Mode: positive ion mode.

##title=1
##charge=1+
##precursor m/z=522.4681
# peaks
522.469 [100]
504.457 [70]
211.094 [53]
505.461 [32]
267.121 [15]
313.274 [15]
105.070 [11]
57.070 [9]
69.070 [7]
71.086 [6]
Small ions: 105.070 C8H9+, 71.086 C5H11+, 69.070 C5H9+, 57.070 C4H9+. No formula scored well. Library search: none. Eluted at 7.1 min.

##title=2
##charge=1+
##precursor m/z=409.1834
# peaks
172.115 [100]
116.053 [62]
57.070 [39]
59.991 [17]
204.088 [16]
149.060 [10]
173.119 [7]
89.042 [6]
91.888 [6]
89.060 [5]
Tentative composition C16H34KO9+. Another ion of the same compound would help confirm this. Much of the strong signal is not assigned to this ion. Eluted at 7.3 min.

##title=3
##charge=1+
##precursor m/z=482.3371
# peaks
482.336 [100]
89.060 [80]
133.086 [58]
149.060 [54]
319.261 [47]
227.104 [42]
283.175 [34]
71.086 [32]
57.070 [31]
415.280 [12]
Small ions: 133.086 C6H13O3+, 89.060 C4H9O2+, 71.086 C5H11+, 57.070 C4H9+. No formula scored well. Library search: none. Eluted at 7.1 min.

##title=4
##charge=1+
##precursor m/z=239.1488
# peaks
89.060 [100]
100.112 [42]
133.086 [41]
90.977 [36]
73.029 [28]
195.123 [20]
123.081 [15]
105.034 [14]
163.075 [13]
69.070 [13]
[M+H]+ of C10H22O6, probably pentaethylene glycol, OCCOCCOCCOCCOCCO. Class: Organooxygen compounds. (p = 0.82). Eluted at 7.2 min.
Peak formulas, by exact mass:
69.070: C5H9+
73.029: C3H5O2+
89.060: C4H9O2+ from *CCOCCO
105.034: C7H5O+
123.081: C8H11O+
133.086: C6H13O3+ from *CCOCCOCCO
195.123: C8H19O5+
Candidates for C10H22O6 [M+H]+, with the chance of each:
pentaethylene glycol, OCCOCCOCCOCCOCCO 82%
something else 18%

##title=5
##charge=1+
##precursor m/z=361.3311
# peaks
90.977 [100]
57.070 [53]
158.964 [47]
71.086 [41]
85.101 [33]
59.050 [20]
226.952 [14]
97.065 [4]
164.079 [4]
Tentative composition C21H45O4+. Much of the strong signal is not assigned to this ion. Eluted at 7.1 min.

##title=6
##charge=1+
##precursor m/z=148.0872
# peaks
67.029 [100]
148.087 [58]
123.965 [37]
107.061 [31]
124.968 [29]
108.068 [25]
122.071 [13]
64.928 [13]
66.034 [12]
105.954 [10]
Tentative composition C8H10N3+. (p = 0.88). Eluted at 7.1 min.
Peak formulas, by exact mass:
66.034: C4H4N+
67.029: C3H3N2+
107.061: C6H7N2+
108.068: C6H8N2+•
122.071: C6H8N3+
148.087: C8H10N3+ (precursor)

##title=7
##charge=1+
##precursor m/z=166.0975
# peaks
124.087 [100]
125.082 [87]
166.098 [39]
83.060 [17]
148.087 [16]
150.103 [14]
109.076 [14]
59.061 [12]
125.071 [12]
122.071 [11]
Ion C8H12N3O+, likely [M+H]+ of C8H11N3O; structure open. (p = 0.87). Eluted at 7.0 min.
Peak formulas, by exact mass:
59.061: C2H7N2+
83.060: C4H7N2+
109.076: C6H9N2+
122.071: C6H8N3+
124.087: C6H10N3+
125.071: C6H9N2O+
148.087: C8H10N3+
166.098: C8H12N3O+ (precursor)
Candidates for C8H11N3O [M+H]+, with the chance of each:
N-(2,5-dimethylpyrimidin-4-yl)acetamide, CC(=O)Nc1nc(C)ncc1C (in silico) 9%
CC(=O)Nc1cnc(C)nc1C (in silico) 4%
CC(=O)Nc1nc(C)cnc1C (in silico) 4%
something else 83%

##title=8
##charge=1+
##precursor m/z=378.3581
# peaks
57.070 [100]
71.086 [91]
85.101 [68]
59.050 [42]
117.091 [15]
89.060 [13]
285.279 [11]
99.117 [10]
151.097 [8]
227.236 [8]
[M+NH4]+ of C21H44O4; a weak lead is 1-[1-(1-dodecoxypropan-2-yloxy)propan-2-yloxy]propan-2-ol, CCCCCCCCCCCCOCC(C)OCC(C)OCC(C)O or something close to it. Class: Organooxygen compounds. (p = 0.69). Eluted at 7.1 min.
Peak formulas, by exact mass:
57.070: C4H9+
59.050: C3H7O+
71.086: C5H11+
85.101: C6H13+
99.117: C7H15+
117.091: C6H13O2+
151.097: C6H15O4+
285.279: C18H37O2+
Candidates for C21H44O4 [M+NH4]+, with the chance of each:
1-[1-(1-dodecoxypropan-2-yloxy)propan-2-yloxy]propan-2-ol, CCCCCCCCCCCCOCC(C)OCC(C)OCC(C)O 69%
2-[2-(2-dodecoxypropoxy)propoxy]propan-1-ol, CCCCCCCCCCCCOC(C)COC(C)COC(C)CO 8%
something else 23%

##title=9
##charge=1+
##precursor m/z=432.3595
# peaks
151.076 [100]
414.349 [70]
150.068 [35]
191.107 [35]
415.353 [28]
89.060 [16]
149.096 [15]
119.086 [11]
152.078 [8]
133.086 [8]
Mass differences fit H2O to 414.349. Small ions: 149.096 C10H13O+, 133.086 C6H13O3+, 119.086 C9H11+, 89.060 C4H9O2+. Candidate ion formulas, none certain: C26H46N3O2+ (76% of fragment height). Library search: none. Eluted at 7.2 min.

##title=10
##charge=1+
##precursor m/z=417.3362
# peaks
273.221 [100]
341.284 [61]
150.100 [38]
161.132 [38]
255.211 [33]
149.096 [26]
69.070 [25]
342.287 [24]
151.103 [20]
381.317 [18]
[M+H]+ of C27H44O3; a weak lead is Tigogenin, CC1CCC2(OC1)OC1CC3C4CCC5CC(O)CCC5(C)C4CCC3(C)C1C2C or something close to it. Class: Prenol lipids. (p = 0.68). Eluted at 7.0 min.
Peak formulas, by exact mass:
69.070: C5H9+
149.096: C10H13O+
161.132: C12H17+
255.211: C19H27+
273.221: C19H29O+
341.284: C24H37O+
381.317: C27H41O+

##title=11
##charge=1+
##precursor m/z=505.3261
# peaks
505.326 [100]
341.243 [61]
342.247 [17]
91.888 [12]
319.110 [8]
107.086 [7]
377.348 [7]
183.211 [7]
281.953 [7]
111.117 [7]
Small ions: 111.117 C8H15+, 107.086 C8H11+. No formula scored well. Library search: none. Eluted at 7.1 min.

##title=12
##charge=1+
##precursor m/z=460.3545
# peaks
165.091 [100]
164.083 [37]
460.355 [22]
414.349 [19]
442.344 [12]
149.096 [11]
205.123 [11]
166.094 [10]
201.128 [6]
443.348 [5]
Mass differences fit H2O to 442.344, CH2O2 to 414.349. Candidate ion formulas, none certain: C25H51NO4P+ (87% of fragment height); C27H46N3O3+ (87% of fragment height). If right, neutral C25H50NO4P, [M+H]+. If C25H51NO4P+: peaks explained: 442.344 C25H49NO3P+, 201.128 C14H17O+, 149.096 C10H13O+. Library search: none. Eluted at 7.1 min.

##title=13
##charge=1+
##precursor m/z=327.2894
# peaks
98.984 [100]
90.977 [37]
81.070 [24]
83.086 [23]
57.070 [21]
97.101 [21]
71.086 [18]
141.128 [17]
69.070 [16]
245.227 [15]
Ion C20H39O3+, likely [M+H]+ of C20H38O3; structure open. (p = 0.78). Eluted at 7.1 min.
Peak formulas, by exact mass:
57.070: C4H9+
69.070: C5H9+
71.086: C5H11+
81.070: C6H9+
83.086: C6H11+
97.101: C7H13+
141.128: C9H17O+
245.227: C18H29+

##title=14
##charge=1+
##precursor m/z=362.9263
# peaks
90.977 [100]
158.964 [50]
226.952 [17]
Probably not a sample metabolite as such: salt cluster ion, C5H5O10Na6+. (p = 0.94). Eluted at 7.0 min.

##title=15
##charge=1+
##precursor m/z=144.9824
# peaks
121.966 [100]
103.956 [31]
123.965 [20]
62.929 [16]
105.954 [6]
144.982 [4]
Likely inorganic or metal-containing ion. (p = 0.80). Eluted at 7.0 min.

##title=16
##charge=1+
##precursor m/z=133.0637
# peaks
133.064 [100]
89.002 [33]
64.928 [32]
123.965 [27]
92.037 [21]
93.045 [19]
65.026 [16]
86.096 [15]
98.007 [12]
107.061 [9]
Small ions: 93.045 C5H5N2+, 86.096 C5H12N+. No formula scored well. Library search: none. Eluted at 7.0 min.

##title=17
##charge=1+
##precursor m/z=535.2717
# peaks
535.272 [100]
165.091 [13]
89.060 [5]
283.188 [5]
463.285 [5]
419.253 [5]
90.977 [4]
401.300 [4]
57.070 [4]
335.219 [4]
Small ions: 89.060 C4H9O2+, 57.070 C4H9+. No formula scored well. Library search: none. Eluted at 7.0 min.

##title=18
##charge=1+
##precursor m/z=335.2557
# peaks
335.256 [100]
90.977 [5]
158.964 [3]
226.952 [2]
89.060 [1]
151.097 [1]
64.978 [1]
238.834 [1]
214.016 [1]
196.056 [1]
Composition C19H36NaO3+; not identified further. Another ion of the same compound would help confirm this. Eluted at 6.9 min.

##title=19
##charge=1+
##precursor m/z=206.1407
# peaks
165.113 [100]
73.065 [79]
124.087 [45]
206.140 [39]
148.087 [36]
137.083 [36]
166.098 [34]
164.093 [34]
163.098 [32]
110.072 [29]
Tentative composition C10H16N5+. A better scan would help confirm this. (p = 0.57). Eluted at 7.1 min.
Peak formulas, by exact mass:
110.072: C5H8N3+
124.087: C6H10N3+
137.083: C6H9N4+
148.087: C8H10N3+
163.098: C8H11N4+
164.093: C7H10N5+
165.113: C8H13N4+
206.140: C10H16N5+ (precursor)

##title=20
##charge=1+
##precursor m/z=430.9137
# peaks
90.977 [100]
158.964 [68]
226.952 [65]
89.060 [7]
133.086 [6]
Probably not a sample metabolite as such: salt cluster ion, C6H6O12Na7+. (p = 0.84). Eluted at 6.9 min.

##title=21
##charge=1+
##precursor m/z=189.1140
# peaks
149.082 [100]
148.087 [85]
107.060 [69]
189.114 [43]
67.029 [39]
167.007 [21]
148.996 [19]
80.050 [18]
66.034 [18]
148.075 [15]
Tentative composition C10H13N4+. (p = 0.69). Eluted at 7.3 min.
Peak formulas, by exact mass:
66.034: C4H4N+
67.029: C3H3N2+
80.050: C5H6N+
107.060: C6H7N2+
148.075: C7H8N4+•
148.087: C8H10N3+
149.082: C7H9N4+
189.114: C10H13N4+ (precursor)

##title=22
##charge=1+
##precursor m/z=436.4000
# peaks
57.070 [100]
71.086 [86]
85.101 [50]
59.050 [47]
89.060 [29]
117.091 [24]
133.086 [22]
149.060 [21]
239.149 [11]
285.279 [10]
[M+NH4]+ of C24H50O5; a weak lead is CCCCCCCCCCCCOCC(C)OCC(C)OCC(C)OCC(C)O or something close to it. Class: Organooxygen compounds. (p = 0.55). Eluted at 7.3 min.
Peak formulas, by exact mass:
57.070: C4H9+
59.050: C3H7O+
71.086: C5H11+
85.101: C6H13+
117.091: C6H13O2+
Candidates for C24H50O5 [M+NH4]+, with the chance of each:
CCCCCCCCCCCCOCC(C)OCC(C)OCC(C)OCC(C)O 55%
2-[2-[2-(2-dodecoxypropoxy)propoxy]propoxy]propan-1-ol, CCCCCCCCCCCCOC(C)COC(C)COC(C)COC(C)CO 21%
something else 24%

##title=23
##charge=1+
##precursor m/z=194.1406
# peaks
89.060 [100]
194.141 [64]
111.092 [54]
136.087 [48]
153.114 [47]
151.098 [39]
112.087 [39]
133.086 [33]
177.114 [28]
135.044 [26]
Composition C9H16N5+; not identified further. A better scan would help confirm this. (p = 0.92). Eluted at 7.2 min.
Peak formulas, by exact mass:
111.092: C6H11N2+
112.087: C5H10N3+
136.087: C7H10N3+
151.098: C7H11N4+
153.114: C7H13N4+
194.141: C9H16N5+ (precursor)

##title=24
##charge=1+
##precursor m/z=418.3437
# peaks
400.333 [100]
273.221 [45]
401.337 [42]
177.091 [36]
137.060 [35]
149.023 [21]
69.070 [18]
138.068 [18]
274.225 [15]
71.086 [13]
Mass differences fit H2O to 400.333. Small ions: 137.060 C8H9O2+, 71.086 C5H11+, 69.070 C5H9+. No formula scored well. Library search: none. Eluted at 7.0 min.

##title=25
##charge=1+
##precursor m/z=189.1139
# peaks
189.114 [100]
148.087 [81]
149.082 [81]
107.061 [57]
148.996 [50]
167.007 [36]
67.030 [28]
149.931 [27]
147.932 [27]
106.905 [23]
Tentative composition C10H13N4+. (p = 0.69). Eluted at 6.9 min.
Peak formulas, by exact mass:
67.030: C3H3N2+
107.061: C6H7N2+
148.087: C8H10N3+
149.082: C7H9N4+
189.114: C10H13N4+ (precursor)

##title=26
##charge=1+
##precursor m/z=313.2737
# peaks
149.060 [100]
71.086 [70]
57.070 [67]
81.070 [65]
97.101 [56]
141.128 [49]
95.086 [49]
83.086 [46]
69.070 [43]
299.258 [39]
Composition C19H37O3+; not identified further. (p = 0.98). Eluted at 6.9 min.
Peak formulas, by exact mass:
57.070: C4H9+
69.070: C5H9+
71.086: C5H11+
81.070: C6H9+
83.086: C6H11+
95.086: C7H11+
97.101: C7H13+
141.128: C9H17O+
299.258: C18H35O3+

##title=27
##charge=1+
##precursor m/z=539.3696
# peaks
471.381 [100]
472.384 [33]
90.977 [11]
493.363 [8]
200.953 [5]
Tentative composition C32H52NaO5+. Another ion of the same compound would help confirm this. (p = 0.71). Eluted at 7.0 min.

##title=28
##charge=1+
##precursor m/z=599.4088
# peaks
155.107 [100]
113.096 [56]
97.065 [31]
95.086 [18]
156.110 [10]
Tentative composition C40H55O4+. (p = 0.67). Eluted at 6.9 min.
Peak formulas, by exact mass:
95.086: C7H11+
97.065: C6H9O+
113.096: C7H13O+
155.107: C9H15O2+

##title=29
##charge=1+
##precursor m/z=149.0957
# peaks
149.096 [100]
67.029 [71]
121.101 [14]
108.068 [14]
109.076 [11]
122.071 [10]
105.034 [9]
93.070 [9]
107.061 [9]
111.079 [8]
Composition C10H13O+; not identified further. May be an in-source fragment. Eluted at 7.0 min.

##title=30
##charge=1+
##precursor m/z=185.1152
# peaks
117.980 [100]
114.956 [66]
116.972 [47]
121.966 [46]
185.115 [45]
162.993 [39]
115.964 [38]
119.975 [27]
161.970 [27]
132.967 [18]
No formula scored well. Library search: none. Eluted at 7.2 min.

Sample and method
Organism: Homo sapiens
Mass spectrometer: Q Exactive
Study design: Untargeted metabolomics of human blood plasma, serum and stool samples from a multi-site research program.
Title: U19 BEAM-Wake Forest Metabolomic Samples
Keywords: Serum, Plasma, Fecal
Accession: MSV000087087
